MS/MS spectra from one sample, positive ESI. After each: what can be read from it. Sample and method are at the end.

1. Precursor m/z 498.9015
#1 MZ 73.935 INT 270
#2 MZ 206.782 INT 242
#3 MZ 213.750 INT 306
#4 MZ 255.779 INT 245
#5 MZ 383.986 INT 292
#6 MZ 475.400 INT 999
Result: Reads as inorganic or metal-containing ion. The spectrum may be mixed. Observed at 1328 s. Collision energy 23.

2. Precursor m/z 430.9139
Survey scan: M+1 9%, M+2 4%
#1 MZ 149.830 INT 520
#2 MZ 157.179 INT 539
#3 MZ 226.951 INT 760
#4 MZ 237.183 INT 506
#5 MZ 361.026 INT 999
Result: Likely salt cluster ion: C6H4O10F3Na6+. A better scan would help confirm this. Observed at 1325 s. Collision energy 23.

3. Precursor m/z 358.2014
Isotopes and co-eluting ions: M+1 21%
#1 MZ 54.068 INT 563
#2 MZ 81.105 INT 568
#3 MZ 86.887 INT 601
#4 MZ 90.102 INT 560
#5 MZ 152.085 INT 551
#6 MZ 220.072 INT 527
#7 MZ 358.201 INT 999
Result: Ion formula probably C21H28NO4+. A better scan would help confirm this. Observed at 1320 s. Collision energy 23.

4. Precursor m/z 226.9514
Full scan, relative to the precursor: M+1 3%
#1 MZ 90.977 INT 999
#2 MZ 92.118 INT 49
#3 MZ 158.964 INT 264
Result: Likely salt cluster ion: C3HO4F3Na3+. A better scan would help confirm this. Observed at 1324 s. Collision energy 23.

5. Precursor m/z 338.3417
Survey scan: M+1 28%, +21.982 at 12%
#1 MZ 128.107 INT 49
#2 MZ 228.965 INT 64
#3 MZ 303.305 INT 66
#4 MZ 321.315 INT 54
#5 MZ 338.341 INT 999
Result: Ion C22H44NO+, likely [M+H]+ of C22H43NO; structure open. Observed at 1327 s. Collision energy 23.
Assigned peaks: m/z 128.107 C7H14NO+; m/z 303.305 C22H39+ loss of H2O + NH3; m/z 321.315 C22H41O+ loss of NH3; m/z 338.341 C22H44NO+ (precursor)

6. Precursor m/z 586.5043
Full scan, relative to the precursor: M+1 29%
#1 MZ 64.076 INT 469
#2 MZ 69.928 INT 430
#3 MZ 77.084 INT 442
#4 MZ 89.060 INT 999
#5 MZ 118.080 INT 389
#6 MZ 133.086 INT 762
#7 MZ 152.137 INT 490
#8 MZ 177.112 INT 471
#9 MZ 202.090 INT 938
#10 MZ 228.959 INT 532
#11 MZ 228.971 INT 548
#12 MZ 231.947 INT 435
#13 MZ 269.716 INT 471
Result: Composition C34H68NO6+; not identified further. A better scan would help confirm this. Some main peaks are unassigned, so the spectrum may be mixed. Observed at 1328 s. Collision energy 23.

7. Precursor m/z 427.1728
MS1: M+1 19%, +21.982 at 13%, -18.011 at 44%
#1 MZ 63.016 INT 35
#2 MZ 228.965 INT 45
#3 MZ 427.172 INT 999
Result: Ion formula probably C22H28NaO7+. This ion alone may not settle the call. Observed at 1328 s. Collision energy 23.

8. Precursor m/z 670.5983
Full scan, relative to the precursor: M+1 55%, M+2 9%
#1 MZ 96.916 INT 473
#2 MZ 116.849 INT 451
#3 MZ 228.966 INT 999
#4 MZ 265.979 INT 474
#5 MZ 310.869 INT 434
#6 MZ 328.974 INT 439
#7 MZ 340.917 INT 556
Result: Reads as inorganic or metal-containing ion. Observed at 1325 s. Collision energy 23.

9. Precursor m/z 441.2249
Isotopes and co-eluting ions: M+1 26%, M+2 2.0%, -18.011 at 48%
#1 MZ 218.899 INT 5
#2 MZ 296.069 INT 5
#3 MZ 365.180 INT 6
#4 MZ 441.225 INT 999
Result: Ion formula probably C24H34NaO6+. A better scan would help confirm this. Observed at 1324 s. Collision energy 23.

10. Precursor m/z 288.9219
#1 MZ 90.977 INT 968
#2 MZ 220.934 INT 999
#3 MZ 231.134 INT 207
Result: Reads as inorganic or metal-containing ion. A better scan would help confirm this. Observed at 1320 s. Collision energy 23.

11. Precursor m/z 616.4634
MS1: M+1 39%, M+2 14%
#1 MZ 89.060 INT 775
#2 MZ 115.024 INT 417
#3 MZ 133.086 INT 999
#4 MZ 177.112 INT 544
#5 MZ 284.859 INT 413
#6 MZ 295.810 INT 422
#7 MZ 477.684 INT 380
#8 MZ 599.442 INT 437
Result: [M+NH4]+ of C30H62O11; a weak lead is CCCCCCCCCCOCCOCCOCCOCCOCCOCCOCCOCCOCCOCCO or something close to it. A better scan would help confirm this. Observed at 1326 s. Collision energy 23.
Ranked candidates for C30H62O11 [M+NH4]+: CCCCCCCCCCOCCOCCOCCOCCOCCOCCOCCOCCOCCOCCO: 0.35; CCCCCCCCCCCCOOCCOCCOCCOCCOCCOCCOCCOCCOCCO: 0.07; CCCCCCOCCOCCOCCOCCOCCOCCOCCOCCOCCOCCOCCCC: 0.07; not listed: 0.51
Assigned peaks: m/z 89.060 C4H9O2+; m/z 133.086 C6H13O3+; m/z 177.112 C8H17O4+

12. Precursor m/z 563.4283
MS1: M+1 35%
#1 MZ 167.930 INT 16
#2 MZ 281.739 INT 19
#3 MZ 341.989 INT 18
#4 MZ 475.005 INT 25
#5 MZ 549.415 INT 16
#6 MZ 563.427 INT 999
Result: Ion formula probably C32H60NaO6+. This ion alone may not settle the call. Observed at 1325 s. Collision energy 23.

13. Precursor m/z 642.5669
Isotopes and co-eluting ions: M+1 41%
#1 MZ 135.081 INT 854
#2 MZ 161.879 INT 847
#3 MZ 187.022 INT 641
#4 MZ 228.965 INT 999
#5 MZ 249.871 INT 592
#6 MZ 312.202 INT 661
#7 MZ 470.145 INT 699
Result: Ion formula probably C38H76NO6+. A better scan would help confirm this. Some main peaks are unassigned, so the spectrum may be mixed. Observed at 1324 s. Collision energy 23.

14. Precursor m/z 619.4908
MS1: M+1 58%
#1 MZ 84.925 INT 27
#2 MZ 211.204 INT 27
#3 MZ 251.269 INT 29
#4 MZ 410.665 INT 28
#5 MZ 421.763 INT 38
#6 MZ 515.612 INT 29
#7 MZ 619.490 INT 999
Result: Ion formula probably C36H68NaO6+. This ion alone may not settle the call. Observed at 1324 s. Collision energy 23.

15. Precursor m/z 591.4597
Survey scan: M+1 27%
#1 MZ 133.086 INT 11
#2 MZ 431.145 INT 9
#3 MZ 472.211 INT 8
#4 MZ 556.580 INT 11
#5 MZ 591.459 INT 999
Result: Composition C34H64NaO6+; not identified further. This ion alone may not settle the call. Observed at 1319 s. Collision energy 23.

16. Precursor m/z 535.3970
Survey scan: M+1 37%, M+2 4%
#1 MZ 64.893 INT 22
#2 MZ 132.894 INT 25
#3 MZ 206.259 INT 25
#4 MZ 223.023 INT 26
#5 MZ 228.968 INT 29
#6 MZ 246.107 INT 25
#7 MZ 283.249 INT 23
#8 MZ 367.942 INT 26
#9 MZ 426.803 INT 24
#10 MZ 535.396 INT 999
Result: Ion formula probably C30H56NaO6+. This ion alone may not settle the call. Observed at 1324 s. Collision energy 23.

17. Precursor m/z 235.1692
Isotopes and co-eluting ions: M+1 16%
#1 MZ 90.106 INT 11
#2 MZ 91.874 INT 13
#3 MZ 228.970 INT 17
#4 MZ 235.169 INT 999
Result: Composition C15H23O2+; not identified further. A better scan would help confirm this. Observed at 1323 s. Collision energy 23.

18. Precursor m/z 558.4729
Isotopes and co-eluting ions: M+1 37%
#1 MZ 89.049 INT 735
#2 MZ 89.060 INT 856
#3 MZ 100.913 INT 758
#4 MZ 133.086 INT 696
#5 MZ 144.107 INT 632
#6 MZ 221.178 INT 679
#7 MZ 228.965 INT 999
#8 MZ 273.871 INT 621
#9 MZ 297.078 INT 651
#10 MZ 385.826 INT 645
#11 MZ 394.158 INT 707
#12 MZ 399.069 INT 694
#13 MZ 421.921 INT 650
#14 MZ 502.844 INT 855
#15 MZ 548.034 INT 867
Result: Ion formula probably C32H64NO6+. A better scan would help confirm this. Some main peaks are unassigned, so the spectrum may be mixed. Observed at 1328 s. Collision energy 23.

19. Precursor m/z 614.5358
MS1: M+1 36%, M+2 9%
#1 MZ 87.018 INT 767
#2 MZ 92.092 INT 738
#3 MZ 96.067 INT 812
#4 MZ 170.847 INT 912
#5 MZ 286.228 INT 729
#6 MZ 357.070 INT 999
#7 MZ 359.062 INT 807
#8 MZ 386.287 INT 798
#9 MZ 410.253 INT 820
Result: Composition C36H72NO6+; not identified further. A better scan would help confirm this. Some main peaks are unassigned, so the spectrum may be mixed. Observed at 1327 s. Collision energy 23.

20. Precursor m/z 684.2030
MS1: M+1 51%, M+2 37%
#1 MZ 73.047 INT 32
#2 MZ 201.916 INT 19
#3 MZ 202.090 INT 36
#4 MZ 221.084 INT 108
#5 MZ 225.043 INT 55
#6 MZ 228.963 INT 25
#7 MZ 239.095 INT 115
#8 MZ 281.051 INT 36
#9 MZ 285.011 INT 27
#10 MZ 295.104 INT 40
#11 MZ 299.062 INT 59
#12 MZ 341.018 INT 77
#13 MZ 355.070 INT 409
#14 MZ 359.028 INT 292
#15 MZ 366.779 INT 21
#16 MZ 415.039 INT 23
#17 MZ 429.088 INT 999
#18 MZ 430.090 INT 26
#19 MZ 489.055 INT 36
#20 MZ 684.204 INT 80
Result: Reads as siloxane background ion. Observed at 1329 s. Collision energy 23.

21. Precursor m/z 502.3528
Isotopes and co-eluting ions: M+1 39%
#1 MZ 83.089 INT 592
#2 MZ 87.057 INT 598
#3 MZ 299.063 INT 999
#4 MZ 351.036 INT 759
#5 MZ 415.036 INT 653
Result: Reads as siloxane background ion. A better scan would help confirm this. Observed at 1324 s. Collision energy 23.

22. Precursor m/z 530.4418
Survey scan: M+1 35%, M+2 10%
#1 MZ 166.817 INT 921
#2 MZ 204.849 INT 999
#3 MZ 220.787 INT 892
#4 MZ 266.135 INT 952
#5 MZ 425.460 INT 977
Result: Ion formula probably C30H60NO6+. A better scan would help confirm this. Some main peaks are unassigned, so the spectrum may be mixed. Observed at 1328 s. Collision energy 23.

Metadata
Source: Homo sapiens
MS platform: Thermo Orbitrap Exploris 240
Study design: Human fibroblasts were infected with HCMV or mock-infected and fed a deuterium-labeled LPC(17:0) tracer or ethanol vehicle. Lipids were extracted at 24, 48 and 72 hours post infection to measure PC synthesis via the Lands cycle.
Sample: treatment: HCMV infection (TB40/E-GFP); time: 72 hours post infection; material: cultured fibroblast cells; strain: HFF-hTERT fibroblasts
Project: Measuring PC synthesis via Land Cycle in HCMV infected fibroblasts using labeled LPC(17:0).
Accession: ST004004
